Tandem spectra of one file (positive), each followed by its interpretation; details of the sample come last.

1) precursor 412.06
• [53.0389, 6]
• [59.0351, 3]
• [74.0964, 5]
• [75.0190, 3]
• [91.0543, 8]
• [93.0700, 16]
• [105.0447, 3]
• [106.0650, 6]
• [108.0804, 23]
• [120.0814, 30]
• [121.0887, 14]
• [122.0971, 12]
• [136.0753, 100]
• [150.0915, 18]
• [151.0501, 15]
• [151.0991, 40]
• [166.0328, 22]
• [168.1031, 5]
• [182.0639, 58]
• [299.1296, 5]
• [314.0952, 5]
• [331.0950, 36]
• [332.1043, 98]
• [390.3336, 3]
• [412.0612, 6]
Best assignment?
Low-mass fragments fit 150.0915 C9H12NO+, 136.0753 C8H10NO+, 108.0804 C7H10N+, 106.0650 C7H8N+, 93.0700 C7H9+, 91.0543 C7H7+, 53.0389 C4H5+. Eluted at 3.6 min.

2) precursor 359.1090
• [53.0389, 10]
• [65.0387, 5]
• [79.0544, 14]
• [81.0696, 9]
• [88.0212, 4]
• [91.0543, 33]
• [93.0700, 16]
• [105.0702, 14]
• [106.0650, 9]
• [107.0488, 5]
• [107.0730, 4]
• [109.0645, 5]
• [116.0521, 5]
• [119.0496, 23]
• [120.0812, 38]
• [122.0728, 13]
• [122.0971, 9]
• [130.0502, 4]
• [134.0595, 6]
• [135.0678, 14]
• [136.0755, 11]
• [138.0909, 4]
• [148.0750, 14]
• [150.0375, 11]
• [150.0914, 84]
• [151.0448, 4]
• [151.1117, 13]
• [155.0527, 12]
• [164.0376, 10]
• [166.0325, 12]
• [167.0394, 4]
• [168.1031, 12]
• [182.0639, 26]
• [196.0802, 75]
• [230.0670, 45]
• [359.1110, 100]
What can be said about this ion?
Low-mass fragments fit 151.1117 C10H15O+, 150.0914 C9H12NO+, 138.0909 C8H12NO+, 136.0755 C8H10NO+, 134.0595 C8H8NO+, 130.0502 C5H8NO3+, 120.0812 C8H10N+, 109.0645 C7H9O+, 107.0488 C7H7O+, 106.0650 C7H8N+, 105.0702 C8H9+, 93.0700 C7H9+, 91.0543 C7H7+, 81.0696 C6H9+, 79.0544 C6H7+, 65.0387 C5H5+, 53.0389 C4H5+. Eluted at 3.9 min.

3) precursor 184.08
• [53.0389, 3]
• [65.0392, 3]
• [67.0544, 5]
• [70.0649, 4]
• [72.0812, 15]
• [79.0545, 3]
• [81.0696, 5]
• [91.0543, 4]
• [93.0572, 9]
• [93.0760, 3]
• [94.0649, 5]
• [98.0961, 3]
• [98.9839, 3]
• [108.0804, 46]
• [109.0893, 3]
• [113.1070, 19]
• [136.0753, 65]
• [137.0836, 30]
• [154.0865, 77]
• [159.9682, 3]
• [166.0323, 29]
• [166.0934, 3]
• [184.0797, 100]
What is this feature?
Low-mass fragments fit 136.0753 C8H10NO+, 113.1070 C6H13N2+, 108.0804 C7H10N+, 94.0649 C6H8N+, 91.0543 C7H7+, 81.0696 C6H9+, 72.0812 C4H10N+, 70.0649 C4H8N+, 67.0544 C5H7+. Eluted at 3.8 min.

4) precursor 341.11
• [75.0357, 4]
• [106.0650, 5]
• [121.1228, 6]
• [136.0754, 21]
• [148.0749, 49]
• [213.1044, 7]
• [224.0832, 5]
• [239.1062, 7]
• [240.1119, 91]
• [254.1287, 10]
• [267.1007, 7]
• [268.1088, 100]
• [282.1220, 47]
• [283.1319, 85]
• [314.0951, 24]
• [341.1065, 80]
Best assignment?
Low-mass fragments fit 136.0754 C8H10NO+, 106.0650 C7H8N+. Eluted at 4.1 min.

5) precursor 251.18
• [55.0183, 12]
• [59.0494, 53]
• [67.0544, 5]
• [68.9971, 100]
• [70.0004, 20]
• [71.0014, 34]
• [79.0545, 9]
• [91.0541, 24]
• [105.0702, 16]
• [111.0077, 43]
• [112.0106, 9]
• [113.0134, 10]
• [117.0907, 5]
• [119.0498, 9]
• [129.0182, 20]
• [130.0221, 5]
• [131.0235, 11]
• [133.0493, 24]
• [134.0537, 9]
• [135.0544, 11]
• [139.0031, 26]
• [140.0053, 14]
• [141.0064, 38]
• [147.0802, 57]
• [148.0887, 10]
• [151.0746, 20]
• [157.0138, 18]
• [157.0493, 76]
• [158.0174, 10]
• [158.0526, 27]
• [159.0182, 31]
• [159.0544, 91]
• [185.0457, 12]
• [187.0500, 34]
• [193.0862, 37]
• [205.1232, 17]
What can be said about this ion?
Low-mass fragments fit 117.0907 C6H13O2+, 105.0702 C8H9+, 91.0541 C7H7+, 79.0545 C6H7+, 67.0544 C5H7+, 59.0494 C3H7O+. Eluted at 4.0 min.

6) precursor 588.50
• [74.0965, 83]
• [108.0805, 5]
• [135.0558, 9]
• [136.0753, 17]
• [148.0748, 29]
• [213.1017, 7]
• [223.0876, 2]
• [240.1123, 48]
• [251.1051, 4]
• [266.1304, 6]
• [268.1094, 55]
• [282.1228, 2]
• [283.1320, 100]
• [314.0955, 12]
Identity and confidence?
Low-mass fragments fit 136.0753 C8H10NO+, 108.0805 C7H10N+, 74.0965 C4H12N+. Eluted at 3.6 min.

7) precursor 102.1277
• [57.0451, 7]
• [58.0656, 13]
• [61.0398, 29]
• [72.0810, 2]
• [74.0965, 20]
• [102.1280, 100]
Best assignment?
Low-mass fragments fit 74.0965 C4H12N+, 72.0810 C4H10N+, 58.0656 C3H8N+. Eluted at 1.7 min.

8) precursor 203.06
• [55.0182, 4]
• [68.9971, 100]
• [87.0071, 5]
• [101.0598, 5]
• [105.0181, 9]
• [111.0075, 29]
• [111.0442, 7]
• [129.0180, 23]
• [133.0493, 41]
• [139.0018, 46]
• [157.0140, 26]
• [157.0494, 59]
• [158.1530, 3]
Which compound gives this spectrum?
Low-mass fragments fit 111.0442 C6H7O2+, 101.0598 C5H9O2+. Eluted at 3.9 min.

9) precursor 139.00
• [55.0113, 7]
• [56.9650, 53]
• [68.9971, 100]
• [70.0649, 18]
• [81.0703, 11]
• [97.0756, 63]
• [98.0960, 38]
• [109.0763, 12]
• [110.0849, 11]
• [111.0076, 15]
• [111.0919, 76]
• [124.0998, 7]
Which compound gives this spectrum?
Unassigned. Eluted at 3.9 min.

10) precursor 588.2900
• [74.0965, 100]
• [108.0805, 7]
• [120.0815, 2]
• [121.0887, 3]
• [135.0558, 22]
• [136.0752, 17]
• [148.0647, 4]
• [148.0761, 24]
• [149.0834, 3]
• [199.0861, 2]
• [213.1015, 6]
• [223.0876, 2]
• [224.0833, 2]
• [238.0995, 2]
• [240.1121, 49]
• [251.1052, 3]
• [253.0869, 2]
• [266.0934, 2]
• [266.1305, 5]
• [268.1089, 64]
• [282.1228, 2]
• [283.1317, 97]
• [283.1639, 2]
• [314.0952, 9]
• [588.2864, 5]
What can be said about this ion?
Low-mass fragments fit 136.0752 C8H10NO+, 108.0805 C7H10N+, 74.0965 C4H12N+. Eluted at 3.7 min.

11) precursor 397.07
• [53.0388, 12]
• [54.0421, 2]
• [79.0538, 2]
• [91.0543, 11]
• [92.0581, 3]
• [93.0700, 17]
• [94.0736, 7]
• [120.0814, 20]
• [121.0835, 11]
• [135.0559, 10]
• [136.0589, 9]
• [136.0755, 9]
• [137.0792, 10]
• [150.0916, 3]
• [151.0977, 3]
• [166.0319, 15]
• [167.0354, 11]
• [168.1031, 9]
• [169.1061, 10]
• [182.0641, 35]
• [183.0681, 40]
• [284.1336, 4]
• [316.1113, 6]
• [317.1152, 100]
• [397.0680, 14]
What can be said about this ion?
Low-mass fragments fit 136.0755 C8H10NO+, 93.0700 C7H9+, 91.0543 C7H7+, 53.0388 C4H5+. Eluted at 3.7 min.

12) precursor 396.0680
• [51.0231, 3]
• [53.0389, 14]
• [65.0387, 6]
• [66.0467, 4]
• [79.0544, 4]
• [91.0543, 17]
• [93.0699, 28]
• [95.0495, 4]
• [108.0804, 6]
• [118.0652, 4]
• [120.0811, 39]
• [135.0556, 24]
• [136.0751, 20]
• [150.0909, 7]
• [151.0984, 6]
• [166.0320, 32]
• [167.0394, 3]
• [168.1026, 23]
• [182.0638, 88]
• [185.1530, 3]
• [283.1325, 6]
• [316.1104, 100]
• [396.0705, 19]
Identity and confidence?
Low-mass fragments fit 150.0909 C9H12NO+, 120.0811 C8H10N+, 108.0804 C7H10N+, 93.0699 C7H9+, 91.0543 C7H7+, 65.0387 C5H5+, 53.0389 C4H5+. Eluted at 3.9 min.

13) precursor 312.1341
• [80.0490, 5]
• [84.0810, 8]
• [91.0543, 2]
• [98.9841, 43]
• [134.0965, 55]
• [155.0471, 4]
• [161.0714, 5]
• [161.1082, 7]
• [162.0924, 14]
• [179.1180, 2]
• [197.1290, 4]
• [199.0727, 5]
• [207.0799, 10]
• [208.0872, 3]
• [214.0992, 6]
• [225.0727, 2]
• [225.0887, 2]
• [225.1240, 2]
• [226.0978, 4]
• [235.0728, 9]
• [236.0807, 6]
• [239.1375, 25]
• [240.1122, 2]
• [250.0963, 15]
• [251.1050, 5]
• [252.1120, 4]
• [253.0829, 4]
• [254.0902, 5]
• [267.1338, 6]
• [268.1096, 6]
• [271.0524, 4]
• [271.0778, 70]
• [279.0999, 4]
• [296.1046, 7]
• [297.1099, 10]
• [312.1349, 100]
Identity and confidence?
Low-mass fragments fit 134.0965 C9H12N+, 84.0810 C5H10N+, 80.0490 C5H6N+. Eluted at 4.2 min.

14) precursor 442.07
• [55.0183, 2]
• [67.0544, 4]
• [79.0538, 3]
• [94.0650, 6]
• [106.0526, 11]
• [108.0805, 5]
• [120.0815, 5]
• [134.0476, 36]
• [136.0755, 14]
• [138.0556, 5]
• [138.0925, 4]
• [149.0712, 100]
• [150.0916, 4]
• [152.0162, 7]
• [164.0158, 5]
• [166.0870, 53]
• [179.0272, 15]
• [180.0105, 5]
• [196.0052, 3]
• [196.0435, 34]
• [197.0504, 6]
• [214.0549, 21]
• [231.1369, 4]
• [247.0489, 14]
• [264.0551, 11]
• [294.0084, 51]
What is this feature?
Low-mass fragments fit 136.0755 C8H10NO+, 94.0650 C6H8N+. Eluted at 4.0 min.

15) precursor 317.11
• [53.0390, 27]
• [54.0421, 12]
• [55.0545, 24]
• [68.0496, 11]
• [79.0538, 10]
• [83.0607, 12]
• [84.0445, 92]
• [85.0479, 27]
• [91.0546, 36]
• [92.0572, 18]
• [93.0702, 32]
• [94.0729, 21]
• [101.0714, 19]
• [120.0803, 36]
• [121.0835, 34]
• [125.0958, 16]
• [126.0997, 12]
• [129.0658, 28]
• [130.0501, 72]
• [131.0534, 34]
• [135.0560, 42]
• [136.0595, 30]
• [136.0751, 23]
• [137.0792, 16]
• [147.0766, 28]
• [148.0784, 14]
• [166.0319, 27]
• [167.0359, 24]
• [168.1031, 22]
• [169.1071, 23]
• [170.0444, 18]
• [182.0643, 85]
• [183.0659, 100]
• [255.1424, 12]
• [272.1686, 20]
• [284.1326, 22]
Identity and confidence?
Low-mass fragments fit 147.0766 C5H11N2O3+, 130.0501 C5H8NO3+, 129.0658 C5H9N2O2+, 125.0958 C8H13O+, 120.0803 C8H10N+, 101.0714 C4H9N2O+, 93.0702 C7H9+, 91.0546 C7H7+, 84.0445 C4H6NO+, 83.0607 C4H7N2+, 79.0538 C6H7+, 68.0496 C4H6N+, 55.0545 C4H7+, 53.0390 C4H5+. Eluted at 4.3 min.

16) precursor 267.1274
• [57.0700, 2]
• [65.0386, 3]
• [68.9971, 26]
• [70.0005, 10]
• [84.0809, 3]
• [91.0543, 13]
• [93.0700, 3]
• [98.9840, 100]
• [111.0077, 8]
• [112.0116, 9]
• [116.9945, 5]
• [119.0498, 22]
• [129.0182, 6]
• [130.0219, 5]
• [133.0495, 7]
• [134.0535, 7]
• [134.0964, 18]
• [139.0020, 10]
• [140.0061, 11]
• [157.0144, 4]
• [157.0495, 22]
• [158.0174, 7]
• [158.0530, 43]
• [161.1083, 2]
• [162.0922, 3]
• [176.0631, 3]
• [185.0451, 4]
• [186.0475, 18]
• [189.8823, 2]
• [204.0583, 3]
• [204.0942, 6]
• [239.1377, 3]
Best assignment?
Low-mass fragments fit 134.0964 C9H12N+, 133.0495 C5H9O4+, 91.0543 C7H7+. Eluted at 4.2 min.

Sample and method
Sample origin: Homo sapiens
MS platform: Q Exactive
This injection: smoking: NonSmoker; clinical group: resistant hypertension patients; method: pHILIC, Q Exactive, positive mode MS/MS; extract: chloroform/methanol/water (1:3:1); material: urine
Project: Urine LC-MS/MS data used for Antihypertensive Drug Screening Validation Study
